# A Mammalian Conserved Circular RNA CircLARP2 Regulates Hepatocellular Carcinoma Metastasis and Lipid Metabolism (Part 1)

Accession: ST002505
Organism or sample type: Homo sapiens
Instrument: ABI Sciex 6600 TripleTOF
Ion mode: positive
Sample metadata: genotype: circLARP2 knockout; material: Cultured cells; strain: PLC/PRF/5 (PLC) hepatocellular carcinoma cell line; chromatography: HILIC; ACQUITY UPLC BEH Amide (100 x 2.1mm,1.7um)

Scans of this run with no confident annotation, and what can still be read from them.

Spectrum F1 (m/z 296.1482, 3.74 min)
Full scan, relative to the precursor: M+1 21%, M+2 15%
strong (>30%): 116.0614 85.0289 [C4H5O2+]
medium (5-30%): 197.0636 164.0506 161.0569 153.0501 147.0532 136.0723 135.0400 105.0340 [C7H5O+] 85.0198 74.0592 [C3H8NO+] 60.0775 57.0325 [C3H5O+] 46.0622
Result: Tentative composition C15H22NO5+. This spectrum alone may not be enough to confirm it.

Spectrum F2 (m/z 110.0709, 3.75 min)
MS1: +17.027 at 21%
strong (>30%): 93.0490 83.0592 [C4H7N2+]
medium (5-30%): 82.0505 66.0368 56.0498 [C3H6N+] 56.0446
Result: Tentative composition C5H8N3+. May be an in-source fragment.

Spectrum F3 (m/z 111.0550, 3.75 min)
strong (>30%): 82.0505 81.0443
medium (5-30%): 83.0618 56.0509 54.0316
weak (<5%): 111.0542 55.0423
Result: Ion C5H7N2O+, likely [M+H]+ of C5H6N2O; structure open. Much of the strong signal is not assigned to this ion.

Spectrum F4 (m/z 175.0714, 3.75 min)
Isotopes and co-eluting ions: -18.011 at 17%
strong (>30%): 70.0646 [C4H8N+]
medium (5-30%): 115.0388 [C5H7O3+] 97.0270 [C5H5O2+] 92.8986 85.0263 61.0409 60.0535 43.0175 [C2H3O+]
weak (<5%): 132.0407 130.0974 130.0605 116.0705 [C5H10NO2+] 71.0514 71.0123 [C3H3O2+] 70.0293 [C3H4NO+] 69.0275 61.0288 [C2H5O2+]
Result: Tentative composition C6H11N2O4+. This spectrum alone may not be enough to confirm it.
Chance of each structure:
0.13 [(3R,4S,5R)-3,4-dihydroxy-5-(hydroxymethyl)oxolan-2-yl]urea, NC(=O)NC1OC(CO)C(O)C1O as [M+H-H2O]+
0.12 NC1=NC2OC(CO)C(O)C2O1 as [M+H]+
0.05 NC1=NC2OCC(O)(CO)C2O1 as [M+H]+
0.03 NC1=NC2OCC(O)C(O)C2O1 as [M+H]+
0.67 other

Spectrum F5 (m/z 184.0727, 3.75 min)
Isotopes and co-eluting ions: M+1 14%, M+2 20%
strong (>30%): 125.0001 [C2H6O4P+] 98.9843 [H4O4P+] 86.0921 71.0727
medium (5-30%): 124.0404 121.0506 104.1043 98.0985 84.0817 [C5H10N+] 84.0431 [C4H6NO+] 83.0003 71.0549 60.0818 [C3H10N+] 59.0666 45.0360
Result: [M]+ of C5H15NO4P; a weak lead is Phosphocholine, C[N+](C)(C)CCOP(=O)([O-])O or something close to it.
Chance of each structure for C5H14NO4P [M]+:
0.47 Phosphocholine, C[N+](C)(C)CCOP(=O)([O-])O
0.53 other

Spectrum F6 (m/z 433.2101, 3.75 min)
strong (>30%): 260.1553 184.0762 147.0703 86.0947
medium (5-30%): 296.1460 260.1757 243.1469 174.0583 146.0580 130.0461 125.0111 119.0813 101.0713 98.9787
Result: Small ions: 101.0713 C4H9N2O+, 86.0947 C5H12N+. Formula: undetermined. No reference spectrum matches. The spectrum may be mixed.

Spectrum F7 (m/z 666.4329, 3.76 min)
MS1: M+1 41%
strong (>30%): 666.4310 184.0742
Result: A weak lead: PC 25:1;O2, C33H64NO10P, [M+H]+. This scan alone may not settle the call.

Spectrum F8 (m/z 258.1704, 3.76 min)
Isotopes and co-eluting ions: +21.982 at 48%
strong (>30%): 126.0659 108.0581 85.0249
medium (5-30%): 115.0794 108.0494 104.1057 [C5H14NO+] 98.9759 84.0469 83.0476 [C5H7O+] 69.0648 60.0807 [C3H10N+]
Result: Tentative composition C13H24NO4+. This scan alone may not settle the call.
